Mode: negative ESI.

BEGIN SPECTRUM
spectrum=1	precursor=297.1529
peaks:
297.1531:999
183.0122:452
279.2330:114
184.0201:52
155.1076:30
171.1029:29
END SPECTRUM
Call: Likely metal adduct ion. The spectrum may be mixed. Eluted at 9.1 min. Energy setting: 40.

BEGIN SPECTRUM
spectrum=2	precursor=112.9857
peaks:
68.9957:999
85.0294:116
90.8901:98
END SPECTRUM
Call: Tentatively Trifluoroacetic acid, O=C(O)C(F)(F)F (C2HF3O2, [M-H]-). Class: Carboxylic acids and derivatives. Eluted at 9.2 min. Energy setting: 40.
Chance of each structure for C2HF3O2 [M-H]-: Trifluoroacetic acid, O=C(O)C(F)(F)F, p=0.60; 2,2-difluoro-2-hydroxyacetyl fluoride, O=C(F)C(O)(F)F, p=0.10; difluoromethyl carbonofluoridate, O=C(F)OC(F)F, p=0.05; something else, p=0.25
Assigned peaks: 68.9957 CF3- loss of CO2

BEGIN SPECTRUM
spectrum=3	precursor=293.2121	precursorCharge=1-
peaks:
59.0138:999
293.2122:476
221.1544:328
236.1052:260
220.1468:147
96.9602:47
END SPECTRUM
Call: Tentative composition C18H29O3-. A better scan would help confirm this. Eluted at 9.2 min. Energy setting: 40.
Assigned peaks: 59.0138 C2H3O2-; 220.1468 C14H20O2-•; 221.1544 C14H21O2- loss of C4H8O; 293.2122 C18H29O3- (precursor)

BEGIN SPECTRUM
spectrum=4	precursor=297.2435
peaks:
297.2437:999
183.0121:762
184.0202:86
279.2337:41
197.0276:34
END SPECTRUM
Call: Ion C18H33O3-, likely [M-H]- of C18H34O3; structure open. Eluted at 9.2 min. Energy setting: 40.

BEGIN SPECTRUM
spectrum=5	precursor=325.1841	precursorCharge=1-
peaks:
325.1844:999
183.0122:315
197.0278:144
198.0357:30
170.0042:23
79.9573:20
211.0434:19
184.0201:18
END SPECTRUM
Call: [M-H]- of C18H30O3S; a weak lead is 4-dodecan-6-ylbenzenesulfonic acid, CCCCCCC(CCCCC)c1ccc(S(=O)(=O)O)cc1 or something close to it. Class: Benzene and substituted derivatives. Eluted at 9.2 min. Energy setting: 40.
Chance of each structure for C18H30O3S [M-H]-: 4-dodecan-3-ylbenzenesulfonic acid, CCCCCCCCCC(CC)c1ccc(S(=O)(=O)O)cc1, p=0.30; 4-dodecan-2-ylbenzenesulfonic acid, CCCCCCCCCCC(C)c1ccc(S(=O)(=O)O)cc1, p=0.09; 4-dodecan-6-ylbenzenesulfonic acid, CCCCCCC(CCCCC)c1ccc(S(=O)(=O)O)cc1, p=0.03; 4-(4,6,8-trimethylnonan-3-yl)benzenesulfonic acid, CCC(c1ccc(S(=O)(=O)O)cc1)C(C)CC(C)CC(C)C, p=0.03; something else, p=0.55
Assigned peaks: 183.0122 C8H7O3S-; 197.0278 C9H9O3S-; 211.0434 C10H11O3S-; 325.1844 C18H29O3S- (precursor)

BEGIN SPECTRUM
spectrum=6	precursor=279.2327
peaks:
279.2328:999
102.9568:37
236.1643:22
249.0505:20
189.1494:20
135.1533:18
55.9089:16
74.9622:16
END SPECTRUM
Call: Tentative composition C18H31O2-. Eluted at 9.2 min. Energy setting: 40.

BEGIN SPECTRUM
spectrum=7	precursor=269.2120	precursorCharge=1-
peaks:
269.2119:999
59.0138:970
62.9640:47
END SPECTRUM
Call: Tentative composition C16H29O3-. Eluted at 9.3 min. Energy setting: 40.
Assigned peaks: 59.0138 C2H3O2-; 269.2119 C16H29O3- (precursor)

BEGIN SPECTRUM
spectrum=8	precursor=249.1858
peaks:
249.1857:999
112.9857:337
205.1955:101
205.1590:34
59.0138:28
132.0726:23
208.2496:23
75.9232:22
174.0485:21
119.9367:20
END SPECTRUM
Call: The ion is C16H25O2-. Eluted at 9.3 min. Energy setting: 40.

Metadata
Organism or sample type: Mus musculus
Mass spectrometer: Thermo Q Exactive HF hybrid Orbitrap
Study design: Metabolomics of mouse brown adipose tissue after two days of cold exposure compared with room-temperature controls. The design asks how acute cold changes the brown fat metabolome in wild-type mice.
Sample metadata: treatment: cold exposure 4 C; material: brown adipose tissue; genotype: wild type; time: 2 days; method: negative mode, BEH C18
Study: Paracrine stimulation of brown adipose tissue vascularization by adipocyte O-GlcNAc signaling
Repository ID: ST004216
